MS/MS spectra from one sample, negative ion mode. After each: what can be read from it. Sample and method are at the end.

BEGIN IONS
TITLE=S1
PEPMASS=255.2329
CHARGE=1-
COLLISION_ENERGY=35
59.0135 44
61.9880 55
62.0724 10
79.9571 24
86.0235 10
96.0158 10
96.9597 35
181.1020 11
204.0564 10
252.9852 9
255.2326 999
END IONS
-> The ion is C16H31O2-. It comes off at 90 s.

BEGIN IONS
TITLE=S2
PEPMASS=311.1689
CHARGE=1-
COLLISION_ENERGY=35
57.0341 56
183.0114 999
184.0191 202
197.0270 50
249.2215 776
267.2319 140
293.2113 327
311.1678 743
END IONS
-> Ion C17H27O3S-, likely [M-H]- of C17H28O3S; structure open. The spectrum may be mixed. It comes off at 90 s.

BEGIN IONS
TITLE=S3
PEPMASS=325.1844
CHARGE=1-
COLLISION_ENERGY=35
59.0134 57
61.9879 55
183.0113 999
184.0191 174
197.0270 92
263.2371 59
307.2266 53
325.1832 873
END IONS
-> [M-H]- of C18H30O3S; a weak lead is 4-dodecan-6-ylbenzenesulfonic acid, CCCCCCC(CCCCC)c1ccc(S(=O)(=O)O)cc1 or something close to it. Likely class: Benzene and substituted derivatives. (p = 0.52). It comes off at 90 s.
Assigned peaks: 325.1832 = precursor | 197.0270 = C9H9O3S- | 184.0191 = C8H8O3S-• | 183.0113 = C8H7O3S- | 59.0134 = C2H3O2-
Ranked candidates for C18H30O3S [M-H]-: 4-dodecan-3-ylbenzenesulfonic acid, CCCCCCCCCC(CC)c1ccc(S(=O)(=O)O)cc1 (30%) | 4-dodecan-2-ylbenzenesulfonic acid, CCCCCCCCCCC(C)c1ccc(S(=O)(=O)O)cc1 (9%) | 4-dodecan-6-ylbenzenesulfonic acid, CCCCCCC(CCCCC)c1ccc(S(=O)(=O)O)cc1 (3%) | 4-(4,6,8-trimethylnonan-3-yl)benzenesulfonic acid, CCC(c1ccc(S(=O)(=O)O)cc1)C(C)CC(C)CC(C)C (3%) | something else (55%)

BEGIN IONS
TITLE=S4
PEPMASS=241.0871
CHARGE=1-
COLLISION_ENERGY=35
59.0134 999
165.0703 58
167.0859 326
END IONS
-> [M-H]- of C15H14O3, probably 2-benzhydryloxyacetic acid, O=C(O)COC(c1ccccc1)c1ccccc1. Likely class: Benzene and substituted derivatives. (p = 0.78). It comes off at 90 s.
Assigned peaks: 167.0859 = C13H11- | 165.0703 = C13H9- | 59.0134 = C2H3O2- acetate or sugar cross-ring ion
Ranked candidates for C15H14O3 [M-H]-: 2-benzhydryloxyacetic acid, O=C(O)COC(c1ccccc1)c1ccccc1 (78%) | something else (22%)

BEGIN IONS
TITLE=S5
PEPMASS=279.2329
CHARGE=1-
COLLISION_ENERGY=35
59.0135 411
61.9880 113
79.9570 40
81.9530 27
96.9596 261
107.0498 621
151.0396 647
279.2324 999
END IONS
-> The ion is C18H31O2-. Likely class: Fatty Acyls. (p = 0.99). It comes off at 91 s.
Assigned peaks: 279.2324 = precursor | 107.0498 = C7H7O- | 59.0135 = C2H3O2-

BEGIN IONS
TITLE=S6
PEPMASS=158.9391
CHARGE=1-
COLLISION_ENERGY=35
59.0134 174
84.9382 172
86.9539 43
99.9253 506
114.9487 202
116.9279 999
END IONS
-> Reads as inorganic or metal-containing ion. (p = 0.80). It comes off at 91 s.

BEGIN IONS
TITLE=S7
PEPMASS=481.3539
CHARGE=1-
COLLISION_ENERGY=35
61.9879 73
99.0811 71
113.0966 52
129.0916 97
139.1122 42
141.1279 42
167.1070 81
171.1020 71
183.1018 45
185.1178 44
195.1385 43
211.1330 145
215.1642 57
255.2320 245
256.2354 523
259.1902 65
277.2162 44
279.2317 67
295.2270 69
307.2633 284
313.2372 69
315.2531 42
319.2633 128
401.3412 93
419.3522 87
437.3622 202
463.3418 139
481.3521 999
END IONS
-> The ion is C28H49O6-. (p = 0.93). It comes off at 91 s.
Assigned peaks: 481.3521 = precursor | 463.3418 = C28H47O5- | 437.3622 = C27H49O4- | 419.3522 = C27H47O3- | 401.3412 = C27H45O2- | 319.2633 = C21H35O2- | 315.2531 = C18H35O4- | 313.2372 = C18H33O4- | 307.2633 = C20H35O2- | 295.2270 = C18H31O3- | 279.2317 = C18H31O2- | 277.2162 = C18H29O2- | 259.1902 = C14H27O4- | 255.2320 = C16H31O2- | 215.1642 = C12H23O3- | 211.1330 = C12H19O3- | 195.1385 = C12H19O2- | 185.1178 = C10H17O3- | 183.1018 = C10H15O3- | 171.1020 = C9H15O3- | 167.1070 = C10H15O2- | 141.1279 = C9H17O- | 139.1122 = C9H15O- | 129.0916 = C7H13O2- | 113.0966 = C7H13O- | 99.0811 = C6H11O-

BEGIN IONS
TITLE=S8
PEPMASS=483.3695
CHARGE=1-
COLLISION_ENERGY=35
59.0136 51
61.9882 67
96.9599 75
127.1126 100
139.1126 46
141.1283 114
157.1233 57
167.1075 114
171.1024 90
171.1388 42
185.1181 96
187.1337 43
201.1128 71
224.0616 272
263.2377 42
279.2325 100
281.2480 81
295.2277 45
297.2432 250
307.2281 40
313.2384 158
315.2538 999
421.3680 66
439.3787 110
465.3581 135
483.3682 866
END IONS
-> Ion C28H51O6-, likely [M-H]- of C28H52O6; structure open. It comes off at 91 s.

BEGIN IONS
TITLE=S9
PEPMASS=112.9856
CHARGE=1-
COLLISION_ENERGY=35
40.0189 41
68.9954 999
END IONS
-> [M-H]- of C2HF3O2; a weak lead is Trifluoroacetic acid, O=C(O)C(F)(F)F or something close to it. Likely class: Carboxylic acids and derivatives. (p = 0.52). It comes off at 91 s.
Assigned peaks: 68.9954 = CF3-
Ranked candidates for C2HF3O2 [M-H]-: Trifluoroacetic acid, O=C(O)C(F)(F)F (49%) | something else (51%)

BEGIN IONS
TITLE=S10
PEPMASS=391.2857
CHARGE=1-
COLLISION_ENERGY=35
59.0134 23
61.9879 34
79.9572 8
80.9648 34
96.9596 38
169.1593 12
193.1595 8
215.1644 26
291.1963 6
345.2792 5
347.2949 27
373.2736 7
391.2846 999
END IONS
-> The ion is C24H39O4-. It comes off at 92 s.

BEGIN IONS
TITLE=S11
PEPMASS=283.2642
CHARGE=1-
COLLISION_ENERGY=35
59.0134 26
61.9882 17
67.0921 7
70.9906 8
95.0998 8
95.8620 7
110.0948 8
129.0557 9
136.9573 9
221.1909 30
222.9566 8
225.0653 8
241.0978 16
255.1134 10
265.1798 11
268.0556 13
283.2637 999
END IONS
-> The ion is C18H35O2-. It comes off at 92 s.

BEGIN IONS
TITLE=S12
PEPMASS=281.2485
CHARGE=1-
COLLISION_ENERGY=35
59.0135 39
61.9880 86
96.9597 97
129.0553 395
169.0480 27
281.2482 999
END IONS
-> Tentative composition C18H33O2-. This scan alone may not settle the call. It comes off at 92 s.

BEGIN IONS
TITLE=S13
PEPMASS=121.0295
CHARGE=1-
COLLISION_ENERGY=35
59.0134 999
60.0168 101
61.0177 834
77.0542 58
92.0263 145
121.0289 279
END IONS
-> Ion C7H5O2-, likely [M-H]- of C7H6O2; structure open. It comes off at 92 s.

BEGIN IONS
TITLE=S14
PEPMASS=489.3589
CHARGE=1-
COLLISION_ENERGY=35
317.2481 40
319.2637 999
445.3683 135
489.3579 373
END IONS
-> Ion C30H49O5-, likely [M-H]- of C30H50O5; structure open. It comes off at 92 s.

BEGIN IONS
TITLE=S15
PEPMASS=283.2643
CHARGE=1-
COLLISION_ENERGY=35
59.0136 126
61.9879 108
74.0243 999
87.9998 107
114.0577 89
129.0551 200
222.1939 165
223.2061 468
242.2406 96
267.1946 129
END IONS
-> Tentative composition C18H35O2-. Some main peaks are unassigned, so the spectrum may be mixed. It comes off at 93 s.

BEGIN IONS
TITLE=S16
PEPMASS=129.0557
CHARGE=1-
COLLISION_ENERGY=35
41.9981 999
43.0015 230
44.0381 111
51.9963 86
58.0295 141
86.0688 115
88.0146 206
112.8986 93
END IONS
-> Tentative composition C6H9O3-. Some main peaks are unassigned, so the spectrum may be mixed. It comes off at 93 s.

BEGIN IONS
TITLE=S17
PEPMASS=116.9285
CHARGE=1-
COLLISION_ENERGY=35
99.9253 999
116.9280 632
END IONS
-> Reads as inorganic or metal-containing ion. This scan alone may not settle the call. (p = 0.78). It comes off at 94 s.

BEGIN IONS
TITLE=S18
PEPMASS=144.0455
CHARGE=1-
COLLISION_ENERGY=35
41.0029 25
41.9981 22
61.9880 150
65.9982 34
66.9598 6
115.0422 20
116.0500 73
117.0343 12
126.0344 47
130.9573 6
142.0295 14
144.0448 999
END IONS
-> The ion is C9H6NO-. (p = 0.99). It comes off at 94 s.
Assigned peaks: 144.0448 = precursor | 117.0343 = C8H5O- | 116.0500 = C8H6N- | 115.0422 = C8H5N-• | 65.9982 = C3NO- | 41.9981 = CNO- | 41.0029 = C2HO-

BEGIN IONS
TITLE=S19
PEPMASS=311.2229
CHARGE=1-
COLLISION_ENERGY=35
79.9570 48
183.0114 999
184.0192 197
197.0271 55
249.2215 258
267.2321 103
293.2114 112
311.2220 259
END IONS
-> The ion is C18H31O4-. The spectrum may be mixed. It comes off at 94 s.

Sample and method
Organism or sample type: Homo sapiens
Mass spectrometer: Thermo Orbitrap Fusion Lumos Tribrid
Method: HILIC negative
Material: bone marrow serum
Time: day 28 after CAR T infusion
Clinical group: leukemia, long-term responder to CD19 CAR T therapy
Treatment: CD19 CAR T cell therapy
This injection: outcome: Long-term responders
Title: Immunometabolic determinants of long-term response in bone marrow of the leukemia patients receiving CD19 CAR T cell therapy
